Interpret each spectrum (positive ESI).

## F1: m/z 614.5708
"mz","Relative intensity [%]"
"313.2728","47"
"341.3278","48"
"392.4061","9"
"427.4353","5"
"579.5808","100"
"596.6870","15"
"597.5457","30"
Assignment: Ion formula C37H76NO5+; adduct and structure open. Class: Glycerolipids. Retention time: 1454 s.
Peak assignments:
  597.5457: C37H73O5+ (loss of NH3)
  313.2728: C19H37O3+

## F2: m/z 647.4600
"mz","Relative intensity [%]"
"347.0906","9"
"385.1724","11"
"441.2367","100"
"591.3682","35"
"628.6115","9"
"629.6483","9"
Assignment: Ion formula C42H64O3P+; adduct and structure open. This scan alone may not settle the call. Retention time: 1486 s.

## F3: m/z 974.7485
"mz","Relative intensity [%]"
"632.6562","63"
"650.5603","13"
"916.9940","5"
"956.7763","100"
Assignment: Best ion formula, uncertain: C54H104NO13+. This scan alone may not settle the call. Much of the strong signal is not assigned to this ion. Retention time: 1442 s.

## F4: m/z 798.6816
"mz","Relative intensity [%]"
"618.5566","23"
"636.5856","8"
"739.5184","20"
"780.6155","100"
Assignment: Best ion formula, uncertain: C47H92NO8+. This scan alone may not settle the call. Much of the strong signal is not assigned to this ion. Retention time: 1441 s.

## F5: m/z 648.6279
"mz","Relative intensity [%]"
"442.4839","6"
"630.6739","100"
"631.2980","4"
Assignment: Ion formula C42H82NO3+; adduct and structure open. This scan alone may not settle the call. Much of the strong signal is not assigned to this ion. Retention time: 1477 s.

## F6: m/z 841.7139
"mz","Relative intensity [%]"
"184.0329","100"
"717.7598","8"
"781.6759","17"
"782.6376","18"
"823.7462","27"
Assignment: Best ion formula, uncertain: C49H98N2O6P+. This scan alone may not settle the call. Retention time: 1453 s.

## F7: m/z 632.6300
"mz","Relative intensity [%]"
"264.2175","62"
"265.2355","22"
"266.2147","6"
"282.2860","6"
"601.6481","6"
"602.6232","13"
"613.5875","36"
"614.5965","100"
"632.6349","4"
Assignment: Ion formula C42H82NO2+; adduct and structure open. This scan alone may not settle the call. Much of the strong signal is not assigned to this ion. Retention time: 1467 s.

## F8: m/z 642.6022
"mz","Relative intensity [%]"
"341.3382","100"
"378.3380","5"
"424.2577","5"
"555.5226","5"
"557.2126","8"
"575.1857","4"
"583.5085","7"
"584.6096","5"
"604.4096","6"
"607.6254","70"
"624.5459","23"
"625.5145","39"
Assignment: Best ion formula, uncertain: C39H80NO5+. Retention time: 1504 s.

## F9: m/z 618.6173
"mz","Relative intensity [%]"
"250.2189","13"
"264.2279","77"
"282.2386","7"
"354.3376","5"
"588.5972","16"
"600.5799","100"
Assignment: Ion formula C41H80NO2+; adduct and structure open. This scan alone may not settle the call. Retention time: 1495 s.

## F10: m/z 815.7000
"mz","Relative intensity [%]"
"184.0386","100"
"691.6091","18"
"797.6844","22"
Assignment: Best ion formula, uncertain: C47H96N2O6P+. Retention time: 1444 s.

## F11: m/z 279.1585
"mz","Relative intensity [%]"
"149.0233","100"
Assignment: Ion C16H23O4+, likely [M+H]+ of C16H22O4; structure open. Class: Benzene and substituted derivatives. Retention time: 1510 s.
Peak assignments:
  149.0233: C8H5O3+ (loss of C8H18O)
Candidates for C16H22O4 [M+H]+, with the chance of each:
  Diisobutyl phthalate, CC(C)COC(=O)c1ccccc1C(=O)OCC(C)C (0.29)
  Dibutyl phthalate, CCCCOC(=O)c1ccccc1C(=O)OCCCC (0.07)
  Octyl hydrogen phthalate, CCCCCCCCOC(=O)c1ccccc1C(=O)O (0.05)
  not listed (0.59)

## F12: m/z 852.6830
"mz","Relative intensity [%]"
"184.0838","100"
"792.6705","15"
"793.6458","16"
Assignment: Best ion formula, uncertain: C50H95NO7P+. This scan alone may not settle the call. Retention time: 1444 s.

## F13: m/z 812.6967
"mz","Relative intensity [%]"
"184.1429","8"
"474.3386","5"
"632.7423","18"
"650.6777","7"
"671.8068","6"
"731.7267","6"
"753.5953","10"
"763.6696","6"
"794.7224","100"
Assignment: Best ion formula, uncertain: C48H94NO8+. This scan alone may not settle the call. Much of the strong signal is not assigned to this ion. Retention time: 1475 s.

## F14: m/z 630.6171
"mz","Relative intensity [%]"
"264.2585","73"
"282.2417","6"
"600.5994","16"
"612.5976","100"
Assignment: Best ion formula, uncertain: C42H80NO2+. This scan alone may not settle the call. Retention time: 1467 s.

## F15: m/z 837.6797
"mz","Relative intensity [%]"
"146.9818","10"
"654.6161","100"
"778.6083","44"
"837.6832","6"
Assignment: Probably SM 42:1;O2, C47H95N2O6P, as [M+Na]+. Retention time: 1473 s.
Peak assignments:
  837.6832: precursor
  778.6083: C44H86NNaO6P+ (loss of C3H9N)
  146.9818: C2H5NaO4P+

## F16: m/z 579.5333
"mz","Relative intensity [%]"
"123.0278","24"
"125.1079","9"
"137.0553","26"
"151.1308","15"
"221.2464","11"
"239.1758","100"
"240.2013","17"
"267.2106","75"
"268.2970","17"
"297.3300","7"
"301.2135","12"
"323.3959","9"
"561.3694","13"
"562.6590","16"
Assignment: Ion formula C37H71O4+; adduct and structure open. This scan alone may not settle the call. Retention time: 1461 s.

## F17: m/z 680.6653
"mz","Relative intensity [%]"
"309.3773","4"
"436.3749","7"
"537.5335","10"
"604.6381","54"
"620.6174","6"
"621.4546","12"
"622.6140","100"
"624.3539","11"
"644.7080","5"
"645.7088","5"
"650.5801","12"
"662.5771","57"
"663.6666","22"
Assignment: Likely inorganic or metal-containing ion. Retention time: 1470 s.

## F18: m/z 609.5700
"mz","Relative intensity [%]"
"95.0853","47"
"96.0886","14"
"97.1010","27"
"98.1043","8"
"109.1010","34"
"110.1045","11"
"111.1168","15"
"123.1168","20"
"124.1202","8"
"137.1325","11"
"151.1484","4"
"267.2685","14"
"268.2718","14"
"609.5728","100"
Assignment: Fragments with one fitting formula: 151.1484 C11H19+, 137.1325 C10H17+, 123.1168 C9H15+, 111.1168 C8H15+, 109.1010 C8H13+, 97.1010 C7H13+, 95.0853 C7H11+. Tentative formulas, best first: C41H73N2O+ 0.12. Retention time: 1504 s.

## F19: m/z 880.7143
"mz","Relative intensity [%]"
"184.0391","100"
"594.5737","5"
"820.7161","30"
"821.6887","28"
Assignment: A weak lead: PC O-44:4, C52H98NO7P, [M+H]+. This scan alone may not settle the call. Retention time: 1498 s.
Peak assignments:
  184.0391: C11H6NO2+

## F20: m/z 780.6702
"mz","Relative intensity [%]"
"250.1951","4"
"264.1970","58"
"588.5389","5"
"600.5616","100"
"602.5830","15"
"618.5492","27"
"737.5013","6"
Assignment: Ion formula C47H90NO7+; adduct and structure open. This scan alone may not settle the call. Retention time: 1441 s.

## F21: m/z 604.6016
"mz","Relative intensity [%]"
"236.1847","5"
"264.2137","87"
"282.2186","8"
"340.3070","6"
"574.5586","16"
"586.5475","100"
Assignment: Ion formula C40H78NO2+; adduct and structure open. This scan alone may not settle the call. Much of the strong signal is not assigned to this ion. Retention time: 1469 s.

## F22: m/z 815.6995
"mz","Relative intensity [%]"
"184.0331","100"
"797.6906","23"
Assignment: Best ion formula, uncertain: C47H96N2O6P+. This scan alone may not settle the call. Much of the strong signal is not assigned to this ion. Retention time: 1501 s.

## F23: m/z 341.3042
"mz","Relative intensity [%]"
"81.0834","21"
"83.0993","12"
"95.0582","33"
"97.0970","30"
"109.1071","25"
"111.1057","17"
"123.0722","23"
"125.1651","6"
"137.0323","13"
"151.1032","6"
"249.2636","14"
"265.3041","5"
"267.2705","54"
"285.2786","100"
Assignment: Ion formula C21H41O3+; adduct and structure open. Much of the strong signal is not assigned to this ion. Retention time: 1505 s.

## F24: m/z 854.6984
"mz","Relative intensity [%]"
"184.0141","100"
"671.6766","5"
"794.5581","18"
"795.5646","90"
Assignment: Best ion formula, uncertain: C50H97NO7P+. This scan alone may not settle the call. Much of the strong signal is not assigned to this ion. Retention time: 1456 s.

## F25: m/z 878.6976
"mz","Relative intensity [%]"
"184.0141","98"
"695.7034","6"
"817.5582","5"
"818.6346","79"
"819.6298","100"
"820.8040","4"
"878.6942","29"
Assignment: Best ion formula, uncertain: C52H97NO7P+. This scan alone may not settle the call. Retention time: 1450 s.

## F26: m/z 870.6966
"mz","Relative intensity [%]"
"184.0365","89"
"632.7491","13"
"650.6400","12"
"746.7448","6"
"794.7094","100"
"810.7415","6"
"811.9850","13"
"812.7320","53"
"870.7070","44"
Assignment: Best ion formula, uncertain: C50H97NO8P+. This scan alone may not settle the call. Retention time: 1473 s.

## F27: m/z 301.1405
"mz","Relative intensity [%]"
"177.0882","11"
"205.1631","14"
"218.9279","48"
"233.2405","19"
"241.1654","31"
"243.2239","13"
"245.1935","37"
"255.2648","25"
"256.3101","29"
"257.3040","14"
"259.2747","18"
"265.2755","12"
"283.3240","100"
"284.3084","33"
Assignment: Ion formula C16H22NaO4+; adduct and structure open. Another ion of the same compound would help confirm this. Much of the strong signal is not assigned to this ion. Retention time: 1499 s.

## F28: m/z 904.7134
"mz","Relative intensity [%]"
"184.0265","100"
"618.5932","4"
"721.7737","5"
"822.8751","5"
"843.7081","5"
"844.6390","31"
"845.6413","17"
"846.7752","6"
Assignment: Best ion formula, uncertain: C54H99NO7P+. This scan alone may not settle the call. Retention time: 1447 s.

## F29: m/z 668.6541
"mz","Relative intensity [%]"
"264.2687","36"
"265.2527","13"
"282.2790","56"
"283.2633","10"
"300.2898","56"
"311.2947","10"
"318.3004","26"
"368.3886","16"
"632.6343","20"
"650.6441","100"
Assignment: Probably Cer 42:0;O3, C42H85NO4, as [M+H]+. Retention time: 1493 s.
Peak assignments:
  650.6441: C42H84NO3+ (loss of H2O)
  632.6343: C42H82NO2+ (loss of 2 H2O)
  368.3886: C24H50NO+
  318.3004: C18H40NO3+
  311.2947: C20H39O2+
  300.2898: C18H38NO2+
  283.2633: C18H35O2+
  282.2790: C18H36NO+
  265.2527: C18H33O+
  264.2687: C18H34N+

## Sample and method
Organism: Homo sapiens
Acquired on: LTQ Velos ETD
Study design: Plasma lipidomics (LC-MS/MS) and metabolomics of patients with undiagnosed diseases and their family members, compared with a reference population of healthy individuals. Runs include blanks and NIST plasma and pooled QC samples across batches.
Material: blood plasma
Method: LC-MS/MS lipidomics, positive mode
Clinical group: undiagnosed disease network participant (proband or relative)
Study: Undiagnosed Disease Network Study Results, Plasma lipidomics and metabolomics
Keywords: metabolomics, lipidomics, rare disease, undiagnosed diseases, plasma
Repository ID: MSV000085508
